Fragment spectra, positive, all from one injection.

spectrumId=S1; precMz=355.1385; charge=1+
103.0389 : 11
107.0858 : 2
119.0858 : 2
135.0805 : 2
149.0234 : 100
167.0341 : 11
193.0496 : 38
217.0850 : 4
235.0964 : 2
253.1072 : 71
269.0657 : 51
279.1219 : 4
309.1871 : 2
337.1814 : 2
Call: Ion C17H23O8+, likely [M+H]+ of C17H22O8; structure open. Eluted at 669 s.

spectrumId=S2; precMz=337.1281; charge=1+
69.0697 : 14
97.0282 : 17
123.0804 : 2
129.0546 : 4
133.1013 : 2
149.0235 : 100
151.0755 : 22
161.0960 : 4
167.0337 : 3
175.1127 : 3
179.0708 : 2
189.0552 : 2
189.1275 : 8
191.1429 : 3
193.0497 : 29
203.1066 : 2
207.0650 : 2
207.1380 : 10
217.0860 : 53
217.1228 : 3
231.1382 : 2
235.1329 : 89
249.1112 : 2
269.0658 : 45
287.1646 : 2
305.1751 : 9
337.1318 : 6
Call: Peaks explained: 235.1329 C14H19O3+, 149.0235 C8H5O3+. Ion C17H21O7+, likely [M+H]+ of C17H20O7; structure open. Eluted at 672 s.

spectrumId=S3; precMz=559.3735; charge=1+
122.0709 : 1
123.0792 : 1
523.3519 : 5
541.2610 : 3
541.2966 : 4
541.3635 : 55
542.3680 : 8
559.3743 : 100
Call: Fragments: 541.3635 C32H49N2O5+, 523.3519 C32H47N2O4+. Best ion formula, uncertain: C32H51N2O6+. Eluted at 673 s.
Candidates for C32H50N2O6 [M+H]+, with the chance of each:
- CC1CC(C)CC(C)C(O)C(C#N)=CC=CCC(C2CCCC2C(=O)N2CCOCC2)OC(=O)CC(O)C(C)C1, p=0.12
- CC1(C)CC(C(CC(=O)O)NC(=O)CON=C2C=C3CCC4C(CCC5(C)C4CCC5(C)O)C3(C)CC2)CCO1, p=0.04
- other, p=0.84

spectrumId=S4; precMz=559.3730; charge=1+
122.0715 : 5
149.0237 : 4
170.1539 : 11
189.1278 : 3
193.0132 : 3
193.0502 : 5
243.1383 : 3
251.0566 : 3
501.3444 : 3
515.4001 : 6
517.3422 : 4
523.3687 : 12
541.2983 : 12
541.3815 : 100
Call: Best ion formula, uncertain: C32H51N2O6+. A better scan would help confirm this. Eluted at 682 s.

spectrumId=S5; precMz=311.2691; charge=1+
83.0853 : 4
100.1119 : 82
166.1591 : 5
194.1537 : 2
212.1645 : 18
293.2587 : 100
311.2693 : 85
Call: Main product ions: 293.2587 C18H33N2O+, 212.1645 C12H22NO2+, 100.1119 C6H14N+. Tentatively 1,8-diazacycloicosane-9,20-dione, O=C1CCCCCCCCCCC(=O)NCCCCCCN1 (C18H34N2O2, [M+H]+). Eluted at 683 s.
Candidates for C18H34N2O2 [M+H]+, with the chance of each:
- 1,8-diazacycloicosane-9,20-dione, O=C1CCCCCCCCCCC(=O)NCCCCCCN1, p=0.52
- other, p=0.48

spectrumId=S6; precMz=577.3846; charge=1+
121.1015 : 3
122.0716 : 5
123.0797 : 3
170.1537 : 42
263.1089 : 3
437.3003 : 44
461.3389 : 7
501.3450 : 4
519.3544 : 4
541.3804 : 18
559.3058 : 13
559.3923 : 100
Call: Best ion formula, uncertain: C32H53N2O7+. This ion alone may not settle the call. Eluted at 685 s.

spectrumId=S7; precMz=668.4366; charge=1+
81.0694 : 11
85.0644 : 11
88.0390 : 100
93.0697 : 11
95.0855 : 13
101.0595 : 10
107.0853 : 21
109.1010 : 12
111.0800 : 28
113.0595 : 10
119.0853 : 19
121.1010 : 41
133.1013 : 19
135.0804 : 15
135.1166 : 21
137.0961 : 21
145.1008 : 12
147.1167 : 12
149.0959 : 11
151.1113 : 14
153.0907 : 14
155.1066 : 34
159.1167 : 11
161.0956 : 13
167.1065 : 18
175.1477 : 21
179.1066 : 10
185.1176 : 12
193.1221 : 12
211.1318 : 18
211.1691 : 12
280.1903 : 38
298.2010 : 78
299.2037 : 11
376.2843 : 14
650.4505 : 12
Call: Best ion formula, uncertain: C36H62NO10+. Eluted at 693 s.

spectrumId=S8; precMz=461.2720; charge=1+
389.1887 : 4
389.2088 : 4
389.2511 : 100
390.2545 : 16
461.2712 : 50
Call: Ion C21H42NaO9+, likely [M+Na]+ of C21H42O9; structure open. Eluted at 696 s.
Candidates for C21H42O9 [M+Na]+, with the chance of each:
- CC(O)COC(C)COC(C)COC(C)COC(C)COC(C)COCCC(=O)O, p=0.24
- CC(O)COC(C)COC(C)COC(C)COC(C)COC(C)COC(C)C(=O)O (in silico), p=0.11
- other, p=0.65

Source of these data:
Source given for the study: environmental samples
MS platform: Q Exactive
Preparation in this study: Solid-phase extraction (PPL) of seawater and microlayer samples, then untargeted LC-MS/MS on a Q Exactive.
Sample: material: total organic matter; extract: solid-phase extraction (PPL); setting: seaspray mesocosm
Title: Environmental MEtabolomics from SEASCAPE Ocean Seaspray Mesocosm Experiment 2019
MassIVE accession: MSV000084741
